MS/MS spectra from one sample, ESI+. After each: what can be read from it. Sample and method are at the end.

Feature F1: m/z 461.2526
top (>70%): 461.254 [C26H37O7+ precursor] 365.211 [C24H29O3+ (loss of C2H8O4)] 347.200 [C24H27O2+]. mid (10-30%): 213.163 [C16H21+] 383.222 [C24H31O4+ (loss of C2H6O3)]. low (<10%): 211.147 [C16H19+] 267.138 [C18H19O2+] 162.870 255.138 [C17H19O2+] 81.070 [C6H9+].
-> C26H37O7+; most likely C26H36O7 as [M+H]+. No structure assigned. Likely class: Steroids and steroid derivatives. Observed at 4.9 min.
Candidates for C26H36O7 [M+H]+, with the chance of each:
- 5beta-hydroxybufotalin, CC(=O)OC1CC2(O)C3CCC4(O)CC(O)CCC4(C)C3CCC2(C)C1c1ccc(=O)oc1: 0.38
- CC(=O)OC1CC(O)C2(C)C3CCC4(C)C(c5ccc(=O)oc5)CCC4(O)C3CCC2(O)C1: 0.03
- none of these: 0.59

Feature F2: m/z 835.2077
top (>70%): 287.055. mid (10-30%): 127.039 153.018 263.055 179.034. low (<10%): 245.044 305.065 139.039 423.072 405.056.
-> Small ions: 139.039 C7H7O3+, 127.039 C6H7O3+. Observed at 5.0 min.

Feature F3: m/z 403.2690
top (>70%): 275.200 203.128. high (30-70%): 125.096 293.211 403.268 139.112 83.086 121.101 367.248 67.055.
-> Mass differences fit 2 H2O to 367.248. Formula candidates: C21H39O7+, score 0.88. The first would be C21H38O7 as [M+H]+. Under C21H39O7+: fragments: 367.248 C21H35O5+, 293.211 C18H29O3+, 275.200 C18H27O2+, 203.128 C10H19O4+, 139.112 C9H15O+, 125.096 C8H13O+, 121.101 C9H13+, 83.086 C6H11+, 67.055 C5H7+. Observed at 5.0 min.

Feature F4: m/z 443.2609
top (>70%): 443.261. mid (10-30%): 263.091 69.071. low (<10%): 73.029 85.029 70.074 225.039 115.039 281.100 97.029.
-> Small ions: 115.039 C5H7O3+, 97.029 C5H5O2+. Observed at 5.0 min.

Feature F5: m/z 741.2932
top (>70%): 505.167 [C23H30NaO11+] 343.115 [C17H20NaO6+]. high (30-70%): 741.292 [C33H50NaO17+ precursor] 579.240 [C27H40NaO12+]. mid (10-30%): 287.052 [C13H12NaO6+] 433.111 [C19H22NaO10+] 447.126 [C20H24NaO10+]. low (<10%): 271.058 [C13H12NaO5+] 185.041 [C6H10NaO5+].
-> C33H50NaO17+; most likely C33H50O17 as [M+Na]+. No structure assigned. Likely class: Prenol lipids. This scan alone may not settle the call. Observed at 5.0 min.

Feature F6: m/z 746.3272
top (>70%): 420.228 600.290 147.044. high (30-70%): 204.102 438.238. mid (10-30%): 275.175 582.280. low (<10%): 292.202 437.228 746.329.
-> Formula candidates: C40H48N3O11+, score 0.18. Observed at 5.1 min.

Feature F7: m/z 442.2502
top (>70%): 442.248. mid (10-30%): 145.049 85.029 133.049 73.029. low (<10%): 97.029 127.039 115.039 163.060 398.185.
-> Small ions: 145.049 C6H9O4+, 133.049 C5H9O4+, 127.039 C6H7O3+, 115.039 C5H7O3+, 97.029 C5H5O2+, 85.029 C4H5O2+. Observed at 5.1 min.

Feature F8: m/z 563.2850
top (>70%): 563.284 [C30H43O10+ precursor]. high (30-70%): 85.029 [C4H5O2+]. mid (10-30%): 335.200 [C23H27O2+] 363.195 71.050 [C4H7O+] 129.055 [C6H9O3+] 353.210 [C23H29O3+] 381.206 [C24H29O4+] 417.226 [C24H33O6+]. low (<10%): 371.221 [C23H31O4+].
-> [M+H]+ of C30H42O10; a weak lead is CC1OC(OC2CCC3(C=O)C4CCC5(C)C(c6ccc(=O)oc6)CCC5(O)C4CCC3(O)C2)C(O)C(O)C1O or something close to it. Likely class: Steroids and steroid derivatives. Observed at 5.2 min.
Candidates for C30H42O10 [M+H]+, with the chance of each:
- CC1OC(OC2CCC3(C=O)C4CCC5(C)C(c6ccc(=O)oc6)CCC5(O)C4CCC3(O)C2)C(O)C(O)C1O: 0.35
- none of these: 0.65

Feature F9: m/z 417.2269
top (>70%): 417.227 [C24H33O6+ precursor]. mid (10-30%): 335.199 363.196 [C24H27O3+ (loss of 3 H2O)]. low (<10%): 353.212 345.184 [C24H25O2+ (loss of H8O4)] 147.117 [C11H15+] 381.205 [C24H29O4+ (loss of 2 H2O)] 317.190 [C23H25O+] 239.180 [C18H23+] 289.197.
-> C24H33O6+; most likely C24H32O6 as [M+H]+. No structure assigned. Likely class: Steroids and steroid derivatives. Observed at 5.2 min.
Candidates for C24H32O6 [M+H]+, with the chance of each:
- Hellebrigenin, CC12CCC3C(CCC4(O)CC(O)CCC34C=O)C1(O)CCC2c1ccc(=O)oc1: 0.48
- Arenobufagin, CC12CCC(O)CC1CCC1C2C(O)C(=O)C2(C)C(c3ccc(=O)oc3)CCC12O: 0.15
- CC12CCC3C(CCC4CC(O)CCC43C=O)C1(O)CC(O)C2c1ccc(=O)oc1: 0.09
- Desacetylcinobufotalin, CC12CCC(O)CC1(O)CCC1C2CCC2(C)C(c3ccc(=O)oc3)C(O)C3OC132: 0.05
- none of these: 0.23

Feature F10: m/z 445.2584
top (>70%): 349.215 [C24H29O2+ (loss of C2H8O4)] 445.258 [C26H37O6+ precursor]. high (30-70%): 367.226 [C24H31O3+ (loss of C2H6O3)]. mid (10-30%): 161.132 [C12H17+]. low (<10%): 241.120 175.148 [C13H19+] 159.117 [C12H15+] 121.101 [C9H13+] 344.720 436.901.
-> Best ion formula, uncertain: C26H37O6+. Likely class: Steroids and steroid derivatives. Observed at 5.3 min.
Candidates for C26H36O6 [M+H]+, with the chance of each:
- CC(=O)OC1CCC2(C)C(CCC3C2CCC2(C)C(c4ccc(=O)oc4)CC(O)C32O)C1: 0.22
- CC(=O)OC1CCC2(C)C(CCC3C2C(O)CC2(C)C(c4ccc(=O)oc4)CCC32O)C1: 0.09
- Bufotalin, CC(=O)OC1CC2(O)C3CCC4CC(O)CCC4(C)C3CCC2(C)C1c1ccc(=O)oc1: 0.05
- COC(=O)C1CC2(O)C3CCC4CC(O)CCC4(C)C3CCC2(C)C1c1ccc(=O)oc1: 0.04
- none of these: 0.60

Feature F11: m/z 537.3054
top (>70%): 271.241 [C20H31+]. high (30-70%): 127.039 [C6H7O3+]. mid (10-30%): 189.164 [C14H21+] 85.029 [C4H5O2+] 109.029 [C6H5O2+] 95.086 [C7H11+] 159.029 [C6H7O5+] 289.253 [C20H33O+] 105.018 [C3H5O4+] 145.049 [C6H9O4+].
-> Best ion formula, uncertain: C29H45O9+. Observed at 5.5 min.

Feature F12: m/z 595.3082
top (>70%): 595.308 [C29H48NaO11+ precursor]. high (30-70%): 577.297 [C29H46NaO10+ (loss of H2O)]. mid (10-30%): 551.317 289.053 [C9H14NaO9+]. low (<10%): 533.308 [C28H46NaO8+ (loss of CH2O3)].
-> C29H48NaO11+; most likely C29H48O11 as [M+Na]+. No structure assigned. Likely class: Prenol lipids. This ion alone may not settle the call. Observed at 5.5 min.

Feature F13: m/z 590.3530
top (>70%): 271.242 [C20H31+]. high (30-70%): 289.252 [C20H33O+]. mid (10-30%): 127.039 [C6H7O3+] 105.018 [C3H5O4+] 95.086 [C7H11+] 85.029 [C4H5O2+] 161.132 [C12H17+]. low (<10%): 123.117 [C9H15+] 163.148 [C12H19+] 175.148 [C13H19+].
-> C29H52NO11+; most likely C29H48O11 as [M+NH4]+. No structure assigned. Likely class: Prenol lipids. Observed at 5.5 min.

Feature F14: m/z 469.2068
top (>70%): 251.091 [C13H15O5+]. mid (10-30%): 195.028 [C9H7O5+] 307.153 [C17H23O5+]. low (<10%): 85.029 [C4H5O2+] 469.206 [C23H33O10+ precursor] 213.039 [C9H9O6+].
-> Best ion formula, uncertain: C23H33O10+. Observed at 5.6 min.

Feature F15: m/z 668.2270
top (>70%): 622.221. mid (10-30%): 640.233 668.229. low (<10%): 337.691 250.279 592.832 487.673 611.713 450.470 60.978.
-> Mass differences fit CO to 640.233. Formula candidates: C33H38N3O10S+, score 0.08. Observed at 5.8 min.

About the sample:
Species: Adromischus cristatus
Acquired on: Orbitrap Fusion
Material: flower
Setting: botanical garden, adult live plants
Dataset: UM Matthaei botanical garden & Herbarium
Keywords: Plant peptides
Accession: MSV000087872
